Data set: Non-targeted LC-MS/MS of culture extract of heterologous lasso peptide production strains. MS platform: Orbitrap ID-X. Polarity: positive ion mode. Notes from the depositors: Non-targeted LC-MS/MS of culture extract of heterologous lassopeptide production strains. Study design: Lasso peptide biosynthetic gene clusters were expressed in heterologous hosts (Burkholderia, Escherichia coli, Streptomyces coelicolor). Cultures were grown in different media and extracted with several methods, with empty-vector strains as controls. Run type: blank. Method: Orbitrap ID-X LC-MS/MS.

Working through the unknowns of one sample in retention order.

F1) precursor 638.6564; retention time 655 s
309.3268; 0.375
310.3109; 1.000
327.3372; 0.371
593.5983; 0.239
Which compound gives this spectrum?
Formula candidates: C40H84N3O2+ (100% of fragment height). Neutral losses: C2H7N to 593.5983.

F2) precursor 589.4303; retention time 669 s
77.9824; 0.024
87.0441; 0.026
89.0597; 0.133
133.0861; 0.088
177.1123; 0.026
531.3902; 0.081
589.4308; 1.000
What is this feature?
[M+Na]+ of C30H62O9; a weak lead is CCCCCCCCCCCCCCOCCOCCOCCOCCOCCOCCOCCOCCO or something close to it. Likely class: Organooxygen compounds. Another ion of the same compound would help confirm this.
Peaks: 87.0441 C4H7O2+; 89.0597 C4H9O2+; 589.4308 precursor

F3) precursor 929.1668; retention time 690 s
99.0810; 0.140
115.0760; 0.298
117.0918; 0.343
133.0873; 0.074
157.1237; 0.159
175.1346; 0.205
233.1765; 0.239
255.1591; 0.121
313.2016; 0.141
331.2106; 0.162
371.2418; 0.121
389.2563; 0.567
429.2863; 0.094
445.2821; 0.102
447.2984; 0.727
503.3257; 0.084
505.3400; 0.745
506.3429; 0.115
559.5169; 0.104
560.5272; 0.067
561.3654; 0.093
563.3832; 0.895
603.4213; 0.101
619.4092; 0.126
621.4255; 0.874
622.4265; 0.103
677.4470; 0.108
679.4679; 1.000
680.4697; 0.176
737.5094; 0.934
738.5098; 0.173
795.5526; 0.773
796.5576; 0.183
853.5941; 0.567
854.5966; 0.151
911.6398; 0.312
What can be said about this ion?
Unassigned.

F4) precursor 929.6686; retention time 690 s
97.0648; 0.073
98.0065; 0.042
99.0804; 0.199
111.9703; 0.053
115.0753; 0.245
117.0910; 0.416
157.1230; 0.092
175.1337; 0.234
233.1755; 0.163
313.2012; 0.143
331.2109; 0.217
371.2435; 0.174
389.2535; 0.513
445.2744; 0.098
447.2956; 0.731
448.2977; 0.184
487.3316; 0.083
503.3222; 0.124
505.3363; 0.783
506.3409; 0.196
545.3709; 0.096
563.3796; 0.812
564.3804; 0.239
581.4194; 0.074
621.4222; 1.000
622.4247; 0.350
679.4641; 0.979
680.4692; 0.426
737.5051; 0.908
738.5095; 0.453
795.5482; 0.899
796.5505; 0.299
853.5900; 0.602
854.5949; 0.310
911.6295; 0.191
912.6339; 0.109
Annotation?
Small ions: 117.0910 C6H13O2+, 115.0753 C6H11O2+, 99.0804 C6H11O+, 97.0648 C6H9O+.

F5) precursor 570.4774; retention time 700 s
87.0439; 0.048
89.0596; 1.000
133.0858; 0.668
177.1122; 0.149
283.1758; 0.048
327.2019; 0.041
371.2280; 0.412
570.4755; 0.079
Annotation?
C30H66NO8+; most likely C30H62O8 as [M+NH4]+. No structure assigned. The selected precursor is its M+2 isotope peak.

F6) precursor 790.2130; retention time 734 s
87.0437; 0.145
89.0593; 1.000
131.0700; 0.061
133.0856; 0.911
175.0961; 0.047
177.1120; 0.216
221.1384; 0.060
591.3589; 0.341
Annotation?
Small ions: 131.0700 C6H11O3+, 89.0593 C4H9O2+, 87.0437 C4H7O2+. Possible markers: 89.0593 (polyethylene glycol unit).

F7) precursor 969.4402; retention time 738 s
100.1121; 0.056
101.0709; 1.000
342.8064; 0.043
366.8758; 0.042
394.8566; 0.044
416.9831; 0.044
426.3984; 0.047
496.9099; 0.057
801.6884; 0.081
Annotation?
Small ions: 101.0709 C4H9N2O+, 100.1121 C6H14N+.

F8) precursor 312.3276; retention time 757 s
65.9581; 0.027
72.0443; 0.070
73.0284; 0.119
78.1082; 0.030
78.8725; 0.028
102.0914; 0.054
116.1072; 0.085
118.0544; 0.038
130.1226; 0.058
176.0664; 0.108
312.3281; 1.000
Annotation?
Small ions: 130.1226 C7H16NO+, 116.1072 C6H14NO+, 102.0914 C5H12NO+, 73.0284 C3H5O2+, 72.0443 C3H6NO+.

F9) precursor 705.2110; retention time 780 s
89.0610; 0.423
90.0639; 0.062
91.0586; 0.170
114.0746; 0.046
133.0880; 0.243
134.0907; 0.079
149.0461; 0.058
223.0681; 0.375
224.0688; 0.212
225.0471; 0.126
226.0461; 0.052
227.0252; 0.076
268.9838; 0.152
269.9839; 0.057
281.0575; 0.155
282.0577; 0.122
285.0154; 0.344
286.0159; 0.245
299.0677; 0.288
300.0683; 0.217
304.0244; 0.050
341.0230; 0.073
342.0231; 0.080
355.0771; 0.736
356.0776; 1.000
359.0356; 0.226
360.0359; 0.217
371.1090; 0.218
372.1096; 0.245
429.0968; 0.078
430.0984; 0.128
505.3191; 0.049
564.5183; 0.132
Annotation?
Likely siloxane background ion.

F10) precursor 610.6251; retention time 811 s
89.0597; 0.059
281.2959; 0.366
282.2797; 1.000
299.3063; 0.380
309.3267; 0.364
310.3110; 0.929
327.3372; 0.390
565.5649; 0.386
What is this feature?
Ion formula probably C38H80N3O2+. Another ion of the same compound would help confirm this.
Peaks: 281.2959 C18H37N2+; 282.2797 C18H36NO+; 299.3063 C18H39N2O+; 309.3267 C20H41N2+; 310.3110 C20H40NO+; 327.3372 C20H43N2O+; 565.5649 C36H73N2O2+ loss of C2H7N

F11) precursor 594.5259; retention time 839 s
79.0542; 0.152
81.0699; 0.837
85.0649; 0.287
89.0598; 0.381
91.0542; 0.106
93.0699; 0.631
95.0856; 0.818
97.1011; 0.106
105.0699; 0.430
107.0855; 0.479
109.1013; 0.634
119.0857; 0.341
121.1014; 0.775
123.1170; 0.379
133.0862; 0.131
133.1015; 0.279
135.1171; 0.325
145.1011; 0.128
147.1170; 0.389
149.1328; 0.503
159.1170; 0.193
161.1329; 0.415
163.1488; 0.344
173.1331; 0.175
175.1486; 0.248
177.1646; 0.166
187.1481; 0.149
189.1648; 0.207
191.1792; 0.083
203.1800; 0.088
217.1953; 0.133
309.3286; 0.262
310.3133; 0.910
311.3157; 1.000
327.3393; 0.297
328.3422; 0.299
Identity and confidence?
C40H68NO2+; most likely C40H64O2 as [M+NH4]+. No structure assigned.
Peaks: 79.0542 C6H7+; 81.0699 C6H9+; 85.0649 C5H9O+; 91.0542 C7H7+; 93.0699 C7H9+; 95.0856 C7H11+; 97.1011 C7H13+; 105.0699 C8H9+; 107.0855 C8H11+; 109.1013 C8H13+; 119.0857 C9H11+; 121.1014 C9H13+; 123.1170 C9H15+; 135.1171 C10H15+; 145.1011 C11H13+; 147.1170 C11H15+; 149.1328 C11H17+; 159.1170 C12H15+; 161.1329 C12H17+; 163.1488 C12H19+; 173.1331 C13H17+; 175.1486 C13H19+; 177.1646 C13H21+; 187.1481 C14H19+; 191.1792 C14H23+; 203.1800 C15H23+; 217.1953 C16H25+
